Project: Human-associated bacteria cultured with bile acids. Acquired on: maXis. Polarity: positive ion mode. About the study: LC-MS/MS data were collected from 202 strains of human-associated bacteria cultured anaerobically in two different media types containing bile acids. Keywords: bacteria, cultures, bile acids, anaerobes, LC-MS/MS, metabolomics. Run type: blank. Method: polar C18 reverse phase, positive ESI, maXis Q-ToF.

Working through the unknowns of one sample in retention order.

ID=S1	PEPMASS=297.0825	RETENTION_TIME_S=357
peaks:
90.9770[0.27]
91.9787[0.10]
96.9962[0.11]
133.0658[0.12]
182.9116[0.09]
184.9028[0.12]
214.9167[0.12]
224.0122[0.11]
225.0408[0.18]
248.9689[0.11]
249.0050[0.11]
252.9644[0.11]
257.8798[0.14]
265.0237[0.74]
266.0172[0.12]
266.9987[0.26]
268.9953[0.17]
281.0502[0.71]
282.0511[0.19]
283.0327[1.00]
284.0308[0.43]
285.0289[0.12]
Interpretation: Reads as siloxane background ion.

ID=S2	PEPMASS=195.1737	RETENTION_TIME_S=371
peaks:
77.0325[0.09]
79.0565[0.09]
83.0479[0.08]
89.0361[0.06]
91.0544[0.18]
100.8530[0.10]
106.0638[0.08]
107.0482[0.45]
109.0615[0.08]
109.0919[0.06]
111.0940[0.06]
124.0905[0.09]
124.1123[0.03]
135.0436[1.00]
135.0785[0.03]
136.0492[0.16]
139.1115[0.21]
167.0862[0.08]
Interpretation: The ion is C13H23O+. A better scan would help confirm this. Some main peaks are unassigned, so the spectrum may be mixed.

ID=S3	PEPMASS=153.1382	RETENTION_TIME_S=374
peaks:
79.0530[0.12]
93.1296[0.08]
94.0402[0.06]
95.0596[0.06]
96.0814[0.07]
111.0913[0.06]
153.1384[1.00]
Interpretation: Tentative composition C9H17N2+.

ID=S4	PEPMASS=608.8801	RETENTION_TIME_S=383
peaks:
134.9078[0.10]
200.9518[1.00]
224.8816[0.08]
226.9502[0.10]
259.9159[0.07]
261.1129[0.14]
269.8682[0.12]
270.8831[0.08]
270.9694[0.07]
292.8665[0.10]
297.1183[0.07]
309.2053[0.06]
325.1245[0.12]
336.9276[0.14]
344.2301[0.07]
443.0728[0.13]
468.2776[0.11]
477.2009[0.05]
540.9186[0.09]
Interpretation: Reads as inorganic or metal-containing ion.

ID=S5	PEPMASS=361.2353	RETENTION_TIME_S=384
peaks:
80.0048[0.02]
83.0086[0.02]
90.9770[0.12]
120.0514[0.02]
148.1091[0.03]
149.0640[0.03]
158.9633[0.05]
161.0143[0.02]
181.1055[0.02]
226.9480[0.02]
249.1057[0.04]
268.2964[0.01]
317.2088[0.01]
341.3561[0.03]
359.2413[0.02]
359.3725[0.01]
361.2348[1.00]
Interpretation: Tentative composition C20H34NaO4+. A better scan would help confirm this.

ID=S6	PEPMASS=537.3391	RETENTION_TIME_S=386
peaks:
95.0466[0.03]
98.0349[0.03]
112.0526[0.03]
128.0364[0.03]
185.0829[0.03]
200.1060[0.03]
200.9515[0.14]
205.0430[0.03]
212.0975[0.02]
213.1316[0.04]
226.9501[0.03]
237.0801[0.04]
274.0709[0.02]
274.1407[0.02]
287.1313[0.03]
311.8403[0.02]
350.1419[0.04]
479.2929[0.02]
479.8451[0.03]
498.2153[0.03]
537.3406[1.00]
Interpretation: Tentative composition C28H50NaO8+. A better scan would help confirm this.

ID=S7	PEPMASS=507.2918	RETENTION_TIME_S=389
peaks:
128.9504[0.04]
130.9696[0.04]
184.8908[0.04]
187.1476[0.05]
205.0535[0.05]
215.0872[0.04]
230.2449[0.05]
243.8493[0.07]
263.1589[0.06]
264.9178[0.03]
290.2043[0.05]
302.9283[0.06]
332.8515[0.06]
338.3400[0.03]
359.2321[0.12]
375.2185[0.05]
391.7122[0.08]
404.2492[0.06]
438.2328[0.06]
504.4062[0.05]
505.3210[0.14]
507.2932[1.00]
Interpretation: Tentative composition C26H44NaO8+. A better scan would help confirm this.

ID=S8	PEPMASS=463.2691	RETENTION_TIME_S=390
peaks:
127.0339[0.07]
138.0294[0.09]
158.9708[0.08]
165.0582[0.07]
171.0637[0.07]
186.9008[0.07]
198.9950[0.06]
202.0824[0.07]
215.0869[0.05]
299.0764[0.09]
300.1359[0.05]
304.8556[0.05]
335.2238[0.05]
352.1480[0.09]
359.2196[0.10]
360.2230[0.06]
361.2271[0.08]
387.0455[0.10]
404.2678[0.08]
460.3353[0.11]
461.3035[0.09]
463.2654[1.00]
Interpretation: Tentative composition C24H40NaO7+. A better scan would help confirm this.

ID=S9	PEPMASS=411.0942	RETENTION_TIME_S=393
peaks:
123.0409[0.03]
151.0227[0.05] C8H3F2N+•
158.9801[0.04]
189.0717[0.06]
227.0377[0.03]
256.0681[0.04]
269.1343[0.05]
285.1799[0.03]
302.0618[0.05]
368.4010[0.03]
394.1853[0.04]
411.0916[1.00] C20H15F3N2NaO3+ precursor
Interpretation: Tentative composition C20H15F3N2NaO3+. Another ion of the same compound would help confirm this.

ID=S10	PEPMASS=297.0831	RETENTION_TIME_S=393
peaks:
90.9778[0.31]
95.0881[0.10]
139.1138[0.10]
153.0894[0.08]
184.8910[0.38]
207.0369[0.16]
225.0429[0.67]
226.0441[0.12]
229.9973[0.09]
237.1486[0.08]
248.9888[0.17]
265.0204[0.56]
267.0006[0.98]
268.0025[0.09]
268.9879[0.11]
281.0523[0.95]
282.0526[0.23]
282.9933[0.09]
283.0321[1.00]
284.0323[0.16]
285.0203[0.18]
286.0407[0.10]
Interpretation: Reads as siloxane background ion. A better scan would help confirm this.

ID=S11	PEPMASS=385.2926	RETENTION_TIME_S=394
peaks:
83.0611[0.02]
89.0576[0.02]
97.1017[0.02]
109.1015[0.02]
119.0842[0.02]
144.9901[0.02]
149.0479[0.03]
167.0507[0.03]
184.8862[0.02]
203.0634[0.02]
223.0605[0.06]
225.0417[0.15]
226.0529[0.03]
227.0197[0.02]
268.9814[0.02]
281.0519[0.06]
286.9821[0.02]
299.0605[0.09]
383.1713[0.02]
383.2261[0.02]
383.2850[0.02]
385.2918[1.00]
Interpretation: Low-mass fragments fit 109.1015 C8H13+, 97.1017 C7H13+, 83.0611 C4H7N2+.

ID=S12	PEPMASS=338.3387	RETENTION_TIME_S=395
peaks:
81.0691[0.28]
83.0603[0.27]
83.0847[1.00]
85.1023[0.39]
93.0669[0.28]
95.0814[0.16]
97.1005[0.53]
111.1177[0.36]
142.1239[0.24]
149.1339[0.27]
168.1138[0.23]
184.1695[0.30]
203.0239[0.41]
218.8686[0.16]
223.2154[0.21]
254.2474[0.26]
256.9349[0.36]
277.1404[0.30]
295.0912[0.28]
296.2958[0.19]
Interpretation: Low-mass fragments fit 111.1177 C8H15+, 97.1005 C7H13+, 83.0847 C6H11+, 83.0603 C4H7N2+, 81.0691 C6H9+.

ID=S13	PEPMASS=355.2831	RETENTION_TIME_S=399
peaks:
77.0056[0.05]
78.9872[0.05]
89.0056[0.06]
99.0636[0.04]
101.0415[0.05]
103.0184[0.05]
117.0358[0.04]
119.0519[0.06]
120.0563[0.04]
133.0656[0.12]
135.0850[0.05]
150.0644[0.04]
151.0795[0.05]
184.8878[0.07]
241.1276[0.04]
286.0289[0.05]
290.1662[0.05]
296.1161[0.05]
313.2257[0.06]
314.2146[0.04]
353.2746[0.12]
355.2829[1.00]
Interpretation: Tentative composition C21H39O4+. A better scan would help confirm this.

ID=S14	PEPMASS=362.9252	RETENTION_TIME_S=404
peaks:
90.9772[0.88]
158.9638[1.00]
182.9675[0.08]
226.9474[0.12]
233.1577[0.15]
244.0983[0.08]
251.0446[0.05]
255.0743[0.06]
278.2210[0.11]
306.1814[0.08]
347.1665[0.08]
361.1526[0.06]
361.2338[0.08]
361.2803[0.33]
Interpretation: Reads as inorganic or metal-containing ion.

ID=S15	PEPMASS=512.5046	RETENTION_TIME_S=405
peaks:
88.0773[0.10]
97.0995[0.03]
102.0917[0.11] C5H12NO+
106.0852[0.06]
128.9532[0.06]
130.9651[0.04]
149.0414[0.04]
179.0710[0.04]
228.2352[0.05]
256.2646[0.80] C16H34NO+
257.2717[0.15]
259.2714[0.04]
262.8697[0.04]
274.2772[0.11]
283.2636[1.00] C18H35O2+
284.2655[0.17]
293.0923[0.04]
311.2942[0.09] C20H39O2+
312.3092[0.04]
375.2171[0.03]
377.2441[0.08]
512.5007[0.64] C32H66NO3+ precursor
Interpretation: The ion is C32H66NO3+. A better scan would help confirm this.

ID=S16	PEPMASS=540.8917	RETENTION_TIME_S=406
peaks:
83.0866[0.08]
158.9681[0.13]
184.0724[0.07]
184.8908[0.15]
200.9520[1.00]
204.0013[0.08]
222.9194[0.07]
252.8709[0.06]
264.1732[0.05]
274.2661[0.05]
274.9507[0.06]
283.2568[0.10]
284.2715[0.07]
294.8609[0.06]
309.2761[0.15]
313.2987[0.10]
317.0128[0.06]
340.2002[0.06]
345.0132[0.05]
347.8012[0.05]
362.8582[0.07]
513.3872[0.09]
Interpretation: Reads as inorganic or metal-containing ion. A better scan would help confirm this.

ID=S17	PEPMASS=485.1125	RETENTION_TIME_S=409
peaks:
90.9753[0.02]
144.0801[0.01]
148.9831[0.01] C6H3FNaS+
158.9652[0.01] C4FN2O2S+
216.0251[0.01]
225.0388[0.01]
226.9972[0.01]
227.0462[0.01]
268.9954[0.01]
300.0627[0.02]
317.7901[0.01]
345.2432[0.01]
358.1041[0.01]
358.4332[0.01]
382.3324[0.01]
403.2658[0.01]
415.0085[0.01]
423.2254[0.01]
437.2649[0.01]
479.5550[0.01]
483.3196[0.01]
485.1126[1.00] C23H21F3N2NaO3S+ precursor
Interpretation: Tentative composition C23H21F3N2NaO3S+. Another ion of the same compound would help confirm this.

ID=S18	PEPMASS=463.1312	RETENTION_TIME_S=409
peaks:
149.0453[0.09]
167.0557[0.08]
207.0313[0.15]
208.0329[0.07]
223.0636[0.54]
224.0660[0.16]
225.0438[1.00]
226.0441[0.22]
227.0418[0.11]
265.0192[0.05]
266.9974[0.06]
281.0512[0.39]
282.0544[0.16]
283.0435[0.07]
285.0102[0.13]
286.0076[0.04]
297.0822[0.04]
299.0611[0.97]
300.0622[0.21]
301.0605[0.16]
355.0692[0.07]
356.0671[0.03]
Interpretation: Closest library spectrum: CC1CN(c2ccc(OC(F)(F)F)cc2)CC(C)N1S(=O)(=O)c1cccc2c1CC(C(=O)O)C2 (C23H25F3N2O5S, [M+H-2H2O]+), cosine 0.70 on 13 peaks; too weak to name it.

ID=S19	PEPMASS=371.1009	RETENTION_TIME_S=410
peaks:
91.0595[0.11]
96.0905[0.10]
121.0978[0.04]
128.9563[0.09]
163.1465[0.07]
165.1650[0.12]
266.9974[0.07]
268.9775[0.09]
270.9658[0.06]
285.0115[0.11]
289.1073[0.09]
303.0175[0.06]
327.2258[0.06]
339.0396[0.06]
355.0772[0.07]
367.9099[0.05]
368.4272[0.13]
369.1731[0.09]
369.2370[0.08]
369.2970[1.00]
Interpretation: Reads as siloxane background ion. A better scan would help confirm this.

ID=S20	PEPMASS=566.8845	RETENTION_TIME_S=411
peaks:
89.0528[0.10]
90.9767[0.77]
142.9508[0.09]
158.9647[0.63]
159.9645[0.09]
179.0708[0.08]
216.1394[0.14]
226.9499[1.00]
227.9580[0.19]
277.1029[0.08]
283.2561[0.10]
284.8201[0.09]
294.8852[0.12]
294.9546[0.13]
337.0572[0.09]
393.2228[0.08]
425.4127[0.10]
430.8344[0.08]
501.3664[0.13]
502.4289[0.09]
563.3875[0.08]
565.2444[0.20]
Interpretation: Reads as inorganic or metal-containing ion. A better scan would help confirm this.

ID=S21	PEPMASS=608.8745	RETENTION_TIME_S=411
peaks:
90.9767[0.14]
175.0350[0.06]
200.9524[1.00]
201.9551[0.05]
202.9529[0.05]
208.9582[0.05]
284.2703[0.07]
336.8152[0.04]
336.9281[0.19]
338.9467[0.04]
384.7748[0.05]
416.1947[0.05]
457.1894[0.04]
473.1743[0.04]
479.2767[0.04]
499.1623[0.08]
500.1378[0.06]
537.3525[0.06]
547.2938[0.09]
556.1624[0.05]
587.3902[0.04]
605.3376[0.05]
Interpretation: Reads as inorganic or metal-containing ion. A better scan would help confirm this.

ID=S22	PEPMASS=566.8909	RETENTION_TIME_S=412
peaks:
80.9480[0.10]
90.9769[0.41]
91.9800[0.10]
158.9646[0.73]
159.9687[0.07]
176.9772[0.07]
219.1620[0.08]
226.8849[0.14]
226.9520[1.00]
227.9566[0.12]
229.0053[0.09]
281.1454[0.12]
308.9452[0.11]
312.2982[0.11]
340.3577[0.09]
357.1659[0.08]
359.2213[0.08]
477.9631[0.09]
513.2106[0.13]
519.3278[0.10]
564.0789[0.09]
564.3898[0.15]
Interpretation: Reads as inorganic or metal-containing ion. A better scan would help confirm this.
